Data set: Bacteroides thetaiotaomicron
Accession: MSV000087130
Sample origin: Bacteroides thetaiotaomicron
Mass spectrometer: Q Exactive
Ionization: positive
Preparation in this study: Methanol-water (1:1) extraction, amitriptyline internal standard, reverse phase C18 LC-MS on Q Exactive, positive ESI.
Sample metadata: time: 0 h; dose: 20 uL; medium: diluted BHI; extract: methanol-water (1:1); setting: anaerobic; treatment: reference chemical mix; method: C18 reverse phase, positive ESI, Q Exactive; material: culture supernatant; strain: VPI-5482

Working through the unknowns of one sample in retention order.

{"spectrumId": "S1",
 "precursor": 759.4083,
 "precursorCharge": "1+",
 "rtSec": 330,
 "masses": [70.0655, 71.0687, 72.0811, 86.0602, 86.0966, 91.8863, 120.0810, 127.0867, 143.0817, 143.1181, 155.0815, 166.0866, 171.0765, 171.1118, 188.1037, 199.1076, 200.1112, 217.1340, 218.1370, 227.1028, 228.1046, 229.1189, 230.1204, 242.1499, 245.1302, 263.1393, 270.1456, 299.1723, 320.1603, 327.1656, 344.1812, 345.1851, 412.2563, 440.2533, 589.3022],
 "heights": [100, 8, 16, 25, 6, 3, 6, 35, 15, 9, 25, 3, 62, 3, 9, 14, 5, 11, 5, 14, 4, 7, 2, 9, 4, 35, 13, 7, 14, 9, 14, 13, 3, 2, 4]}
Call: Low-mass fragments fit 171.0765 C7H11N2O3+, 155.0815 C7H11N2O2+, 127.0867 C6H11N2O+, 86.0602 C4H8NO+, 70.0655 C4H8N+. Possible markers: 70.0655 (proline immonium).

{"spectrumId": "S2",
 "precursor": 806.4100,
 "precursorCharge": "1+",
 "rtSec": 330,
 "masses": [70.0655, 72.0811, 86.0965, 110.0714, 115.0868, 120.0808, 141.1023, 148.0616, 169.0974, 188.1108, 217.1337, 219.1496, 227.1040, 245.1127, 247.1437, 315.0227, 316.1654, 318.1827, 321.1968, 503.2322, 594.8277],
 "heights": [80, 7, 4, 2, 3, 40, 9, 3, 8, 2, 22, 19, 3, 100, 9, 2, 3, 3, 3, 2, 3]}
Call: [M+H]+ of C41H55N7O10; probably CC(NC(=O)C(NC(=O)C(N)Cc1ccccc1)C(C)C)C(=O)N1CCCC1C(=O)NC(Cc1ccccc1)C(=O)N1CCCC1C(=O)NC(CCC(=O)O)C(=O)O or a near isomer. Class: Carboxylic acids and derivatives. Estimated probability 0.74.
Ranked candidates for C41H55N7O10 [M+H]+: CC(NC(=O)C(NC(=O)C(N)Cc1ccccc1)C(C)C)C(=O)N1CCCC1C(=O)NC(Cc1ccccc1)C(=O)N1CCCC1C(=O)NC(CCC(=O)O)C(=O)O: 0.74; other: 0.26

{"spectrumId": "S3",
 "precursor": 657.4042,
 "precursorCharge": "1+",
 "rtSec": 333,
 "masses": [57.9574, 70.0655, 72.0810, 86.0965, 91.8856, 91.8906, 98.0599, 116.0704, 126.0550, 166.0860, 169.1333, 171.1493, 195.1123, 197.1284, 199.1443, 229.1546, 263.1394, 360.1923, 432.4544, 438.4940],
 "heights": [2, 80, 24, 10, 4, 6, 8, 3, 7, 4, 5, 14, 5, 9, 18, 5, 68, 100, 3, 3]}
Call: Low-mass fragments fit 171.1493 C9H19N2O+, 98.0599 C5H8NO+, 86.0965 C5H12N+, 72.0810 C4H10N+, 70.0655 C4H8N+. Possible markers: 70.0655 (proline immonium).

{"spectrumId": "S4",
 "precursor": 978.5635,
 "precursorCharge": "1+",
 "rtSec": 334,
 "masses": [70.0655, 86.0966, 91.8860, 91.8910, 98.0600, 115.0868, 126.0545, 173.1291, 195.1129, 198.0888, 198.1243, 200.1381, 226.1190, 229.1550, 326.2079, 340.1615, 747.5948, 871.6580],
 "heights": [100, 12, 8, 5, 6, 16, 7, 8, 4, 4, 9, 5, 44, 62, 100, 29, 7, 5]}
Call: Ion formula probably C45H76N11O13+. Estimated probability 0.59.

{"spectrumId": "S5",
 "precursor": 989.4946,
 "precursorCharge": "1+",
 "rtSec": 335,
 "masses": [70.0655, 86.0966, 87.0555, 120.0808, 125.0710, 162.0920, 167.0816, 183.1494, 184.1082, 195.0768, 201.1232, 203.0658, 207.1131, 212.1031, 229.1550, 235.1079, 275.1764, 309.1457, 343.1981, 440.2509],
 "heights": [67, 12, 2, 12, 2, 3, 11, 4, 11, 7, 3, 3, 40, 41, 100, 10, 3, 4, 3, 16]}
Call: Ion formula probably C45H69N10O15+. Estimated probability 0.81.

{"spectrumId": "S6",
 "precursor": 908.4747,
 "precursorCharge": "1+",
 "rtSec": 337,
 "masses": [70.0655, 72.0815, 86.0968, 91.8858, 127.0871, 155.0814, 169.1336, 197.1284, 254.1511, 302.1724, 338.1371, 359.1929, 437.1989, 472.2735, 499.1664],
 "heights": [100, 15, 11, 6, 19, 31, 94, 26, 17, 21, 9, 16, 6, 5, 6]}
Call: Low-mass fragments fit 169.1336 C9H17N2O+, 155.0814 C7H11N2O2+, 127.0871 C6H11N2O+, 86.0968 C5H12N+, 70.0655 C4H8N+. Possible markers: 70.0655 (proline immonium).

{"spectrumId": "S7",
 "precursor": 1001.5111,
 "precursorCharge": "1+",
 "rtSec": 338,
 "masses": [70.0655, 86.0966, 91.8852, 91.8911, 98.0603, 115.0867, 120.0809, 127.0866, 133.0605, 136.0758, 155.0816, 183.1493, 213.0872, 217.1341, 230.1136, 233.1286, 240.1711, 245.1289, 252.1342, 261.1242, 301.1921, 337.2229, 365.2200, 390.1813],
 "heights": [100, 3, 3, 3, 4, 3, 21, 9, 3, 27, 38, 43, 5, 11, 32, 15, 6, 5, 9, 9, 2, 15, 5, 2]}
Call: [M+H]+ of C50H68N10O12; a weak lead is CCC(C)C(NC(=O)C1CCCN1C(=O)CNC(=O)C1CCCN1C(=O)C(Cc1ccccc1)NC(=O)C1CCCN1C(=O)C(N)Cc1ccc(O)cc1)C(=O)N1CCCC1C(=O)NC(CC(N)=O)C(=O)O or something close to it. Estimated probability 0.51.
Ranked candidates for C50H68N10O12 [M+H]+: CCC(C)C(NC(=O)C1CCCN1C(=O)CNC(=O)C1CCCN1C(=O)C(Cc1ccccc1)NC(=O)C1CCCN1C(=O)C(N)Cc1ccc(O)cc1)C(=O)N1CCCC1C(=O)NC(CC(N)=O)C(=O)O: 0.41; other: 0.59

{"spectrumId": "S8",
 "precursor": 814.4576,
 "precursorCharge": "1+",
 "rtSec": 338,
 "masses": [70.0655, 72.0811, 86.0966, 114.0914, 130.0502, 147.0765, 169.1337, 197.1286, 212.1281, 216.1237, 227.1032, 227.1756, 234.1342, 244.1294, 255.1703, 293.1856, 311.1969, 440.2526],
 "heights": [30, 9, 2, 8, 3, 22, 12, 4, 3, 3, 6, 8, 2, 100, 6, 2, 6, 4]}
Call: Ion formula probably C37H64N7O13+. Estimated probability 0.80.

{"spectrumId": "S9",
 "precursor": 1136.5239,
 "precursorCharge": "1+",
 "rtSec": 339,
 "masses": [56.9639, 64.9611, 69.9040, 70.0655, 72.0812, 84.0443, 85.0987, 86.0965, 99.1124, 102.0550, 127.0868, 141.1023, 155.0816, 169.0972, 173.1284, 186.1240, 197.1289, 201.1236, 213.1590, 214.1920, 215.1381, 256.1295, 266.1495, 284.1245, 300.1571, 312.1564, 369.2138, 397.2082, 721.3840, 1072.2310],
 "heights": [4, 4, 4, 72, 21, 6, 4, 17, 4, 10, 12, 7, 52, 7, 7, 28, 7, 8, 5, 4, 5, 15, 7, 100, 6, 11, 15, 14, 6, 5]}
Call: Low-mass fragments fit 155.0816 C7H11N2O2+, 127.0868 C6H11N2O+, 86.0965 C5H12N+, 72.0812 C4H10N+, 70.0655 C4H8N+. Possible markers: 86.0965 (leucine or isoleucine immonium), 70.0655 (proline immonium).

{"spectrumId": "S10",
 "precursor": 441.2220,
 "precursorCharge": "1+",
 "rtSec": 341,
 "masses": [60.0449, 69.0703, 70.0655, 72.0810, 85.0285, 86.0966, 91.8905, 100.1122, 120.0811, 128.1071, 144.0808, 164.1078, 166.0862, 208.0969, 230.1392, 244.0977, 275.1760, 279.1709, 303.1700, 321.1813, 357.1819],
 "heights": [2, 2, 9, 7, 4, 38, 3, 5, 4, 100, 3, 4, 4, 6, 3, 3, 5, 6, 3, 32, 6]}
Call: Likely formula C21H32N2O8 ([M+H]+, ion C21H33N2O8+). Class: Carboxylic acids and derivatives. Estimated probability 0.89.
Ranked candidates for C21H32N2O8 [M+H]+: CC(C)CC(NC1OC(CO)C(O)C(O)C1O)C(=O)NC(Cc1ccccc1)C(=O)O (in silico): 0.11; other: 0.89

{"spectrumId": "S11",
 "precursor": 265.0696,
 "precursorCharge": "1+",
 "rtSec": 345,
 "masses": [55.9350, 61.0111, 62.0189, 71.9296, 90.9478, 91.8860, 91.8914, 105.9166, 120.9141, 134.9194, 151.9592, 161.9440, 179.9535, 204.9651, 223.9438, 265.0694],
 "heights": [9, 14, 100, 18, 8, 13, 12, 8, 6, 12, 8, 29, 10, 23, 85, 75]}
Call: The ion is C12H10N4NaO2+. Another ion of the same compound would help confirm this. Much of the strong signal is not assigned to this ion.

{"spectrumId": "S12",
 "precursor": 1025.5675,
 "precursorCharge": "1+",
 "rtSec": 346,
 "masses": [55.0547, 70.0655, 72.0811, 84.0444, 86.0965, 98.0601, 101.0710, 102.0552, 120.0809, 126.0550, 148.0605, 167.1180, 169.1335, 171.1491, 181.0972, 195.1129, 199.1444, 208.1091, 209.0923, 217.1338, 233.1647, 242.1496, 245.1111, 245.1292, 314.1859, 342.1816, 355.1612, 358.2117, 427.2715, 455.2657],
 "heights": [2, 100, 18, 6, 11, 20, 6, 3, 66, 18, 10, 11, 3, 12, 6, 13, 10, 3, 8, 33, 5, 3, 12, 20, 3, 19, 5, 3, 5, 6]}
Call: Ion formula probably C50H77N10O13+. Estimated probability 0.75.

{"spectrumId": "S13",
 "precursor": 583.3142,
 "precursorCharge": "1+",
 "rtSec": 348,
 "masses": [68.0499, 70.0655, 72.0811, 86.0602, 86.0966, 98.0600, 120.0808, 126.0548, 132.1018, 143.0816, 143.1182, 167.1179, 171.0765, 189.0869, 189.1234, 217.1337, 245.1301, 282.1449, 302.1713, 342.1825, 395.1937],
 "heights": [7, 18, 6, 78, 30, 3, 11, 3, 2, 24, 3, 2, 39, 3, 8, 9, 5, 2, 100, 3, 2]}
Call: Low-mass fragments fit 171.0765 C7H11N2O3+, 143.0816 C6H11N2O2+, 86.0966 C5H12N+, 86.0602 C4H8NO+, 70.0655 C4H8N+. Possible markers: 86.0966 (leucine or isoleucine immonium), 70.0655 (proline immonium).

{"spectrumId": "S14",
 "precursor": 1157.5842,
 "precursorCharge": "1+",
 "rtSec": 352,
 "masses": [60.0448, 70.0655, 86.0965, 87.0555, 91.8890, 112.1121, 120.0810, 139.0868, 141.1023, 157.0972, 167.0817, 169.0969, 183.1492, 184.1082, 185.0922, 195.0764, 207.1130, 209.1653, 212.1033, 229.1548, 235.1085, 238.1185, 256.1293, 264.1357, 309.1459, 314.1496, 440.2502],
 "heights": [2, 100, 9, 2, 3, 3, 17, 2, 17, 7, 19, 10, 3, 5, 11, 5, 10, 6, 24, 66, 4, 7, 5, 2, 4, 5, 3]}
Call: Ion formula probably C53H81N12O17+. Estimated probability 0.63.

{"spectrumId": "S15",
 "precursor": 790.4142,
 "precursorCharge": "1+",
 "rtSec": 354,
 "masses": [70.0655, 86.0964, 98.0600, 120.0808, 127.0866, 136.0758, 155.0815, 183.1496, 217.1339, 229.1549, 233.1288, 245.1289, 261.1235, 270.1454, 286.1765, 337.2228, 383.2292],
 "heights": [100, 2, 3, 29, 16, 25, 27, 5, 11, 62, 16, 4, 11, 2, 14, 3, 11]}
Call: [M+H]+ of C41H55N7O9; a weak lead is CCC(C)C(NC(=O)C1CCCN1C(=O)CNC(=O)C1CCCN1C(=O)C(Cc1ccccc1)NC(=O)C1CCCN1C(=O)C(N)Cc1ccc(O)cc1)C(=O)O or something close to it. Estimated probability 0.70.
Ranked candidates for C41H55N7O9 [M+H]+: CCC(C)C(NC(=O)C1CCCN1C(=O)CNC(=O)C1CCCN1C(=O)C(Cc1ccccc1)NC(=O)C1CCCN1C(=O)C(N)Cc1ccc(O)cc1)C(=O)O: 0.70; CC(C)CC(NC(=O)C1CCCN1C(=O)CNC(=O)C1CCCN1C(=O)C(Cc1ccccc1)NC(=O)C1CCCN1C(=O)C(N)Cc1ccc(O)cc1)C(=O)O (in silico): 0.03; other: 0.27

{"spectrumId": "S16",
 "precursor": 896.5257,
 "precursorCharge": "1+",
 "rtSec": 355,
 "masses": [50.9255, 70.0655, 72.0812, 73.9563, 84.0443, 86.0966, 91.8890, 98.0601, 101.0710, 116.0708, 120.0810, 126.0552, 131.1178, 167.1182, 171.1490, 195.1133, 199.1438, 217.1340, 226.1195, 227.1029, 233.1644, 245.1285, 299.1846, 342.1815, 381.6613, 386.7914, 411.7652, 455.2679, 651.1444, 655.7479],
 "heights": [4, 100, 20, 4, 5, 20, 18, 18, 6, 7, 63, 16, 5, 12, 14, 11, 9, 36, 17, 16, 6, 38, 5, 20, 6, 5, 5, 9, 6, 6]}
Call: Likely formula C45H69N9O10 ([M+H]+, ion C45H70N9O10+). Estimated probability 0.76.
